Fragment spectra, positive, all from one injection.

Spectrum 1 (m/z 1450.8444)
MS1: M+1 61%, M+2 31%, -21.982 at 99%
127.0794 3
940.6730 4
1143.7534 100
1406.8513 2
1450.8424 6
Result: Tentatively CCCCCCCCCCCCCC=CC(O)C(COC1OC(CO)C(OC2OC(CO)C(OC3OC(CO)C(O)C(O)C3NC(C)=O)C(OC3(C(=O)O)CC(O)C(NC(=O)CO)C(C(O)C(O)CO)O3)C2O)C(O)C1O)NC(=O)CCCCCCCCCCCCCCCCCCC or a related isomer (C69H125N3O27, [M+Na]+). Class: Sphingolipids. Another ion of the same compound would help confirm this. (p = 0.52). Retention 580 s. CE 25.

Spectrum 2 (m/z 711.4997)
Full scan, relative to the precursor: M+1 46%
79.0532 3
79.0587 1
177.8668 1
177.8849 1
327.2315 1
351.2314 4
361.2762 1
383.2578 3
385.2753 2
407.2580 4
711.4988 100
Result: Ion C45H68NaO5+, likely [M+Na]+ of C45H68O5; structure open. (p = 0.74). Retention 584 s. CE 25.
Assigned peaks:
- 327.2315 C20H32NaO2+
- 351.2314 C22H32NaO2+
- 361.2762 C23H37O3+
- 383.2578 C23H36NaO3+
- 385.2753 C23H38NaO3+
- 407.2580 C25H36NaO3+
- 711.4988 precursor

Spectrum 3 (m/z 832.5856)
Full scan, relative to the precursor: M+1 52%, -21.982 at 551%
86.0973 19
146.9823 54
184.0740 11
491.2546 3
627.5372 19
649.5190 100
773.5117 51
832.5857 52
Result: The ion is C46H84NNaO8P+. Retention 578 s. CE 25.

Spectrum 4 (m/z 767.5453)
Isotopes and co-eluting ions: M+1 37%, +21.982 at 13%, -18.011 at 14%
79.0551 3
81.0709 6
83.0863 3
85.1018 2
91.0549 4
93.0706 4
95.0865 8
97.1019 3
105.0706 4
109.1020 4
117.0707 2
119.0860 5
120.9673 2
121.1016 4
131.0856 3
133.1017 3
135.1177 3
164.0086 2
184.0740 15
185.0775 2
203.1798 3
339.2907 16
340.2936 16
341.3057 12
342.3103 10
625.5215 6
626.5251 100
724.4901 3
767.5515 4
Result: Ion formula probably C43H77NO8P+. Class: Glycerophospholipids. The selected precursor is its M+1 isotope peak. (p = 0.86). Retention 583 s. CE 25.

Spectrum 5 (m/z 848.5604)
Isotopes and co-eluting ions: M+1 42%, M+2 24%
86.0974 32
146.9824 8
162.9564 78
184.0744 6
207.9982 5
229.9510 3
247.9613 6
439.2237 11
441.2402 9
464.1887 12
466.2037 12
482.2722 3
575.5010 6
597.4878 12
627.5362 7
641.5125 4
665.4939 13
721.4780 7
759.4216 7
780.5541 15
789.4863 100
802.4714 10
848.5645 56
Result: The ion is C46H84KNO8P+. Another ion of the same compound would help confirm this. Retention 579 s. CE 25.

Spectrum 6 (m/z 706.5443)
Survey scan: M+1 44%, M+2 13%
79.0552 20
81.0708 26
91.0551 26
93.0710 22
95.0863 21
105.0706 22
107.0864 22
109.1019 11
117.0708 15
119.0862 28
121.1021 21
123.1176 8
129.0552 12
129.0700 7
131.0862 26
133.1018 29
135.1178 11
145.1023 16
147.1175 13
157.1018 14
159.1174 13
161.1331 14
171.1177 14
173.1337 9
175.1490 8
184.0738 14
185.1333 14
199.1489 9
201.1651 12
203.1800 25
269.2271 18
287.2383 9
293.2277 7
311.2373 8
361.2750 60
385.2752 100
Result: The ion is C45H72NO5+. Class: Glycerolipids. (p = 0.99). Retention 583 s. CE 25.
Assigned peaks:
- 79.0552 C6H7+
- 81.0708 C6H9+
- 91.0551 C7H7+
- 93.0710 C7H9+
- 95.0863 C7H11+
- 105.0706 C8H9+
- 107.0864 C8H11+
- 109.1019 C8H13+
- 117.0708 C9H9+
- 119.0862 C9H11+
- 121.1021 C9H13+
- 123.1176 C9H15+
- 129.0552 C6H9O3+
- 129.0700 C10H9+
- 131.0862 C10H11+
- 133.1018 C10H13+
- 135.1178 C10H15+
- 145.1023 C11H13+
- 147.1175 C11H15+
- 157.1018 C12H13+
- 159.1174 C12H15+
- 161.1331 C12H17+
- 171.1177 C13H15+
- 173.1337 C13H17+
- 175.1490 C13H19+
- 184.0738 C9H12O4+•
- 185.1333 C14H17+
- 199.1489 C15H19+
- 201.1651 C15H21+
- 287.2383 C20H31O+

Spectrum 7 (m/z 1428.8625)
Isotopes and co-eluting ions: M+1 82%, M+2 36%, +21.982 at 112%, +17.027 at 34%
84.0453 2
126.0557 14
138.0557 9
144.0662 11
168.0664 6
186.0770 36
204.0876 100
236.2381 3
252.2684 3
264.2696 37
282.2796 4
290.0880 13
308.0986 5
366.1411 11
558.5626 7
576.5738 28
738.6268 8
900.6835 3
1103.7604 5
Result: Tentatively CCCCCCCCCCCCCC=CC(O)C(COC1OC(CO)C(OC2OC(CO)C(OC3OC(CO)C(O)C(O)C3NC(C)=O)C(OC3(C(=O)O)CC(O)C(NC(=O)CO)C(C(O)C(O)CO)O3)C2O)C(O)C1O)NC(=O)CCCCCCCCCCCCCCCCCCC or a related isomer (C69H125N3O27, [M+H]+). Class: Sphingolipids. (p = 0.52). Retention 581 s. CE 25.
Ranked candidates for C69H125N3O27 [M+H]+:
- CCCCCCCCCCCCCC=CC(O)C(COC1OC(CO)C(OC2OC(CO)C(OC3OC(CO)C(O)C(O)C3NC(C)=O)C(OC3(C(=O)O)CC(O)C(NC(=O)CO)C(C(O)C(O)CO)O3)C2O)C(O)C1O)NC(=O)CCCCCCCCCCCCCCCCCCC: 0.41
- none of these: 0.59
Assigned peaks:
- 126.0557 C6H8NO2+
- 138.0557 C7H8NO2+
- 144.0662 C6H10NO3+
- 168.0664 C8H10NO3+
- 186.0770 C8H12NO4+
- 204.0876 C8H14NO5+
- 366.1411 C14H24NO10+

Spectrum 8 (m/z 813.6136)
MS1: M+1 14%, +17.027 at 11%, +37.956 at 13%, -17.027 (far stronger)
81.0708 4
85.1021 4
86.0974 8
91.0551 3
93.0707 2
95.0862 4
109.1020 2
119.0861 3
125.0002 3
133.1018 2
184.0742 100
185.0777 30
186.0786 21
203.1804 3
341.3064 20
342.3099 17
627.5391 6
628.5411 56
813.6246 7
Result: Ion formula probably C45H86N2O8P+. Retention 582 s. CE 25.
Assigned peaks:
- 86.0974 C5H12N+
- 95.0862 C7H11+
- 184.0742 C5H15NO4P+
- 627.5391 C41H71O4+ (loss of C4H15N2O4P)
- 813.6246 precursor

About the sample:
Sample origin: Mus musculus
MS platform: Thermo Q Exactive Plus Orbitrap
Method: positive mode, reversed phase C18
Genotype: wild type
Material: liver
Treatment: high-fat diet
Time: 16 weeks
Run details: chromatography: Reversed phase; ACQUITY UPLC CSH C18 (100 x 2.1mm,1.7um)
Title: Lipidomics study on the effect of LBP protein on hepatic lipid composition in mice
